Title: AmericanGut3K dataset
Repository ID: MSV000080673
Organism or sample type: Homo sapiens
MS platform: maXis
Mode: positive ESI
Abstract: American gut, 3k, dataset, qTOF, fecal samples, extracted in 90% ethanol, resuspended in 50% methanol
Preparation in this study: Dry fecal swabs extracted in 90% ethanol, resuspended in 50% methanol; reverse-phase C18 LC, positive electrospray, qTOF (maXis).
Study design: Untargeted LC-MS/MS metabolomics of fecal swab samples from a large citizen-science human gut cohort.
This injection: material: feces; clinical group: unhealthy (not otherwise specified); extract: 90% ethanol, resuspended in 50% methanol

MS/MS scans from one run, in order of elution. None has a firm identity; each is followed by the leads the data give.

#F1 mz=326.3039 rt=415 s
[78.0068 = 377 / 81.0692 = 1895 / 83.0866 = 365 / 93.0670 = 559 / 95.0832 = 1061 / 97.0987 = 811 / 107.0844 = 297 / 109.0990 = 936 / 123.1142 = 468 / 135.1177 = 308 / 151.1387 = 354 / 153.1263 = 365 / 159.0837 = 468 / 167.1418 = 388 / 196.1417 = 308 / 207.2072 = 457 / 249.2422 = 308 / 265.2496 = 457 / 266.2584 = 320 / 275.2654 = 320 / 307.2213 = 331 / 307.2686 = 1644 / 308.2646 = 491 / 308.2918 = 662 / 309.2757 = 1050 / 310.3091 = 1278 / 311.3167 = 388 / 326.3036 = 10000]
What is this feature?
The ion is C20H40NO2+. This scan alone may not settle the call.

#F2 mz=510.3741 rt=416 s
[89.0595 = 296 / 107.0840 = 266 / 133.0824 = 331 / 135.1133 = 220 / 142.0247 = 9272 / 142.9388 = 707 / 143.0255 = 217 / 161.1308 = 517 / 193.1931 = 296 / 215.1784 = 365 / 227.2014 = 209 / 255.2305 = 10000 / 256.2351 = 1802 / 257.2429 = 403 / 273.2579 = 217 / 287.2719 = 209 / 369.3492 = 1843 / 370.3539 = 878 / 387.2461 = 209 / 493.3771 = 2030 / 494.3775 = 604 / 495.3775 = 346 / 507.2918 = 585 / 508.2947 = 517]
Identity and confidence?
Ion formula probably C29H53NO4P+. This scan alone may not settle the call.

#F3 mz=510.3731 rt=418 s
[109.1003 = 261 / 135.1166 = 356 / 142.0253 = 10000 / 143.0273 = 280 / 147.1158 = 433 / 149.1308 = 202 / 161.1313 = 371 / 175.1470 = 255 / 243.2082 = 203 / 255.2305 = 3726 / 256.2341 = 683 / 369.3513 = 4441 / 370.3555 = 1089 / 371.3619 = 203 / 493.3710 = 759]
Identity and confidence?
[M+H]+ of C29H52NO4P; probably CC(C)CCCC(C)C1CCC2C3CC=C4CC(OP(=O)(O)OCCN)CCC4(C)C3CCC12C or a near isomer. Class: Steroids and steroid derivatives. This scan alone may not settle the call. Estimated probability 0.71.
Structure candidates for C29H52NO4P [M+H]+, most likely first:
- CC(C)CCCC(C)C1CCC2C3CC=C4CC(OP(=O)(O)OCCN)CCC4(C)C3CCC12C (29%)
- other (71%)
Peak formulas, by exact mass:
- 369.3513 C27H45+
- 147.1158 C11H15+
- 142.0253 C2H9NO4P+

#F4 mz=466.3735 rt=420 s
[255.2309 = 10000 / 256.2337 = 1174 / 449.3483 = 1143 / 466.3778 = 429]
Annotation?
No confident match or formula.

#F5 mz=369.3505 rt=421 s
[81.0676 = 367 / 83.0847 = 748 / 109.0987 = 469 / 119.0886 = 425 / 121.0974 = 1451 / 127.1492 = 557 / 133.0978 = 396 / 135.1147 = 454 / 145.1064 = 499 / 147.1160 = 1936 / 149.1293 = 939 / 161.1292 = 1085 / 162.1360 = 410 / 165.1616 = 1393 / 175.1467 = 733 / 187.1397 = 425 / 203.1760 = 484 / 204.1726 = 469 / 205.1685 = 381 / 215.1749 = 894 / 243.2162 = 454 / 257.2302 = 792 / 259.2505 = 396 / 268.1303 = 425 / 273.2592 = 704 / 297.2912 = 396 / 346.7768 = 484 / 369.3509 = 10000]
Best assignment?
Ion formula probably C27H45+.

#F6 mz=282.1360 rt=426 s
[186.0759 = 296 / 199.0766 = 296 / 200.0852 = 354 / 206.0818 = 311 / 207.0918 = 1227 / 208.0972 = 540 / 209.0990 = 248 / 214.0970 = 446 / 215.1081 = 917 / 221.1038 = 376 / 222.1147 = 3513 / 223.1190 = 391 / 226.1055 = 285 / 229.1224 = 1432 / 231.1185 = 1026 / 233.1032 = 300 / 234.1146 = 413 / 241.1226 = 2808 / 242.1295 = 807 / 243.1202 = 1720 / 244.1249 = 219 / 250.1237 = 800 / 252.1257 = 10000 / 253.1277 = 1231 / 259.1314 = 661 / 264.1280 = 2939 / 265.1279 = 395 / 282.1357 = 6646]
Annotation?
Formula candidates: C14H21ClN3O+ 0.28. Precursor loses CH2O to 252.1257, C2H4O2 to 222.1147.

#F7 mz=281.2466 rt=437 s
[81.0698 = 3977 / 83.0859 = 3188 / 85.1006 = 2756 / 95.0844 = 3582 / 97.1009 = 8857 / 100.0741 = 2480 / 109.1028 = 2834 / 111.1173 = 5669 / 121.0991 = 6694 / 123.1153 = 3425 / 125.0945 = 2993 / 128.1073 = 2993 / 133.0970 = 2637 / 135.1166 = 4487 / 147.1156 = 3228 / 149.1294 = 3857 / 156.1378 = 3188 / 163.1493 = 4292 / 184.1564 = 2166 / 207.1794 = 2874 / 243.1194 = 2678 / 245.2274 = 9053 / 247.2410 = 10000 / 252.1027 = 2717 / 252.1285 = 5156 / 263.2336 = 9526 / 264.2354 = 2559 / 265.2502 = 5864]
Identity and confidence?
The ion is C18H33O2+.

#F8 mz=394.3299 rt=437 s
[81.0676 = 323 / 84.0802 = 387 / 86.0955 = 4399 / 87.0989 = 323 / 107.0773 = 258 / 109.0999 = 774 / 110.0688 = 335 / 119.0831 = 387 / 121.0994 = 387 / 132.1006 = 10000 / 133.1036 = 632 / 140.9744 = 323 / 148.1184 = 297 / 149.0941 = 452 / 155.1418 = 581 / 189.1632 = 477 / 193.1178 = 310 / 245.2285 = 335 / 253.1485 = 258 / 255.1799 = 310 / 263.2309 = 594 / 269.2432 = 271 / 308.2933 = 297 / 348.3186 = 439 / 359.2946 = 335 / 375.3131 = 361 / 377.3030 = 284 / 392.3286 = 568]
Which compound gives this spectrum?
A weak lead: FA 18:2 amide of leucine, C24H43NO3, [M+H]+. Estimated probability 0.63.
Peak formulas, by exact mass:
- 189.1632 C14H21+
- 155.1418 C10H19O+
- 149.0941 C10H13O+
- 132.1006 C6H14NO2+
- 109.0999 C8H13+
- 86.0955 C5H12N+

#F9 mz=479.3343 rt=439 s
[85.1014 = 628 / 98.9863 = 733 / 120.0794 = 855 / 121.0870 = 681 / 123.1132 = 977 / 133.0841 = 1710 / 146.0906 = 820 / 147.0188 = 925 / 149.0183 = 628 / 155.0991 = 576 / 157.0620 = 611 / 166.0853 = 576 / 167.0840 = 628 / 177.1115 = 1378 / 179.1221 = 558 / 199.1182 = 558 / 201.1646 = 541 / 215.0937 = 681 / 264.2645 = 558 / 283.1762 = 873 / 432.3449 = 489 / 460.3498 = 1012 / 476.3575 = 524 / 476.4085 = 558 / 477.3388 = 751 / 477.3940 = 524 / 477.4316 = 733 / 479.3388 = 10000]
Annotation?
By mass alone: 146.0906 C5H12N3O2+, 85.1014 C6H13+.

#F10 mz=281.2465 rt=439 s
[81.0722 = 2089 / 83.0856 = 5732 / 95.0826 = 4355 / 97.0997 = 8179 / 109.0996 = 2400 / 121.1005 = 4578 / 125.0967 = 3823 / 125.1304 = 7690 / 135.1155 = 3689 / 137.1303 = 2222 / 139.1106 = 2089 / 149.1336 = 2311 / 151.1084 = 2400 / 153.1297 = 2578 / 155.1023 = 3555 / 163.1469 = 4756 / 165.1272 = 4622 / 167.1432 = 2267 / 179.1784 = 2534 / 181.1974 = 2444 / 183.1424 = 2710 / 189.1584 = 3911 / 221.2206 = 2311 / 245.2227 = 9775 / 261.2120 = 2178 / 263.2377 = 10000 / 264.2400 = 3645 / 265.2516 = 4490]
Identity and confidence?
C18H33O2+; most likely C18H32O2 as [M+H]+. No structure assigned.

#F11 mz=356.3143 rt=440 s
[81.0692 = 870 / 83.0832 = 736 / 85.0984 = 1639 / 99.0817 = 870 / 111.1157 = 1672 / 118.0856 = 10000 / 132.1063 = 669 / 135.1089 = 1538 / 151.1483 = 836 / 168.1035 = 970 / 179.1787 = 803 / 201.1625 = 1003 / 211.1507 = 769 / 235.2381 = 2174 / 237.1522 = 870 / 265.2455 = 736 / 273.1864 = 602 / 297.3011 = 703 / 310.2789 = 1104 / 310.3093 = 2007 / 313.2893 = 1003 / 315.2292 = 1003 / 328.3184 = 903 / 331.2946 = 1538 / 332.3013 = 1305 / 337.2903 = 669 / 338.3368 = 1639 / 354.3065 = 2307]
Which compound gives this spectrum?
[M+H]+ of C21H41NO3; a weak lead is N-Palmitoyl valine, CCCCCCCCCCCCCCCC(=O)NC(C(=O)O)C(C)C or something close to it.

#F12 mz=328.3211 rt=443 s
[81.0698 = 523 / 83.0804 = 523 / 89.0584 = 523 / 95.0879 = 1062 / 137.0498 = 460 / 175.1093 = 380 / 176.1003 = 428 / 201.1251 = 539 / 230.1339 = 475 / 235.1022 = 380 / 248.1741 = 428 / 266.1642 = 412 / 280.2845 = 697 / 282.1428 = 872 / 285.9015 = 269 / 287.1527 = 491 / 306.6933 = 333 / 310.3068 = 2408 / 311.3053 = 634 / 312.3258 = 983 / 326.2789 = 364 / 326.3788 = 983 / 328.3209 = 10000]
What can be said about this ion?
C20H42NO2+; most likely C20H41NO2 as [M+H]+. No structure assigned.

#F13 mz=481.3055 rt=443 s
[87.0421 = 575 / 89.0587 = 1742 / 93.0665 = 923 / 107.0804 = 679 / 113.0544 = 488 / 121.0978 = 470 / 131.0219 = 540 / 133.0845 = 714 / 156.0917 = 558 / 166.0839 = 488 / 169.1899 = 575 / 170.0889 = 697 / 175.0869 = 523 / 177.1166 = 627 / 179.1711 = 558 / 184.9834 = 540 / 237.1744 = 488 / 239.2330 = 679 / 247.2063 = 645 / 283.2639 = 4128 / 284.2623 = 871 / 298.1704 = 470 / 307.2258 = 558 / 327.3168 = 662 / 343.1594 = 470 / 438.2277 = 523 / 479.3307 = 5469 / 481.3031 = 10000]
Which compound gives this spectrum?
By mass alone: 89.0587 C4H9O2+, 87.0421 C4H7O2+.

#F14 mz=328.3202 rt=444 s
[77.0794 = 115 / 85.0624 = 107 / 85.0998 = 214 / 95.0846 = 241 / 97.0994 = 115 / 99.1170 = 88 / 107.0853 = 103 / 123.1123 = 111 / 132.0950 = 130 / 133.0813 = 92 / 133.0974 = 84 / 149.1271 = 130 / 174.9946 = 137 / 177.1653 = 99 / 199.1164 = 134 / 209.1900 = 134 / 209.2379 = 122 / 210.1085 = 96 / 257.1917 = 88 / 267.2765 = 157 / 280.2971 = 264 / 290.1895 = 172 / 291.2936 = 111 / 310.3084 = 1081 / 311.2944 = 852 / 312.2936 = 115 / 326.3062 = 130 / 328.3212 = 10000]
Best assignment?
[M+H]+ of C20H41NO2; a weak lead is NAE 18:0, CCCCCCCCCCCCCCCCCC(=O)NCCO or something close to it. Estimated probability 0.58.
Structure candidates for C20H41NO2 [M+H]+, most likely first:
- NAE 18:0, CCCCCCCCCCCCCCCCCC(=O)NCCO (58%)
- other (42%)
Peak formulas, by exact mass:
- 328.3212 precursor
- 311.2944 C20H39O2+ (NH3 lost)
- 310.3084 C20H40NO+ (H2O lost)
- 280.2971 C19H38N+ (CH4O2 lost)
- 107.0853 C8H11+
- 99.1170 C7H15+
- 97.0994 C7H13+
- 95.0846 C7H11+
- 85.0998 C6H13+

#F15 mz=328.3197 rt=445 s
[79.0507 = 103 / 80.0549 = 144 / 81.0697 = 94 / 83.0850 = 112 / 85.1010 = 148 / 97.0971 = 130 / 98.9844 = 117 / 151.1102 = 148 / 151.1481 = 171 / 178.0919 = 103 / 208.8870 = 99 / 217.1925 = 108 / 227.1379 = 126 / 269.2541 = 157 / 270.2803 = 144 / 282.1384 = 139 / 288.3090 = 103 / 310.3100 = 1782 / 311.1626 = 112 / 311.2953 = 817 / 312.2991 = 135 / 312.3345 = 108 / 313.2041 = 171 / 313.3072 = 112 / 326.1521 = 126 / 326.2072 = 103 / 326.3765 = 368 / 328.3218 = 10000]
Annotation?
C20H42NO2+; most likely C20H41NO2 as [M+H]+. No structure assigned. Estimated probability 0.80.
Structure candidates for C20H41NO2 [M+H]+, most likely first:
- 2-aminoicosanoic acid, CCCCCCCCCCCCCCCCCCC(N)C(=O)O (5%)
- NAE 18:0, CCCCCCCCCCCCCCCCCC(=O)NCCO (4%)
- other (91%)
Peak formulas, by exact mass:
- 328.3218 precursor
- 310.3100 C20H40NO+ (H2O lost)
- 151.1481 C11H19+
- 151.1102 C10H15O+
- 85.1010 C6H13+
- 83.0850 C6H11+
- 81.0697 C6H9+
